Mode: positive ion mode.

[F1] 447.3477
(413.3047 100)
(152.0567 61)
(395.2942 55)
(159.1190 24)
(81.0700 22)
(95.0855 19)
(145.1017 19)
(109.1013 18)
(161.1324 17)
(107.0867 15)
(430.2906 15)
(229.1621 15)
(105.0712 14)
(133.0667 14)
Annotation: Ion formula probably C28H47O4+. This scan alone may not settle the call. tR 4.4 min.

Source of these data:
Species: Mus musculus
Instrument: Q-Exactive
Preparation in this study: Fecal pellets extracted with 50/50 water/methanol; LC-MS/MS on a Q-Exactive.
Cage: 3
Treatment: room air control
Material: feces
Genotype: LDLR knockout
Setting: On counter
Extract: 50/50 water/methanol
Latitude and longitude as deposited: 32.84 N, 117.26 W
Dose: 8 weeks
Medium: high-fat diet
Time: collection 16
Title: Mouse Fecal Metabolites
MassIVE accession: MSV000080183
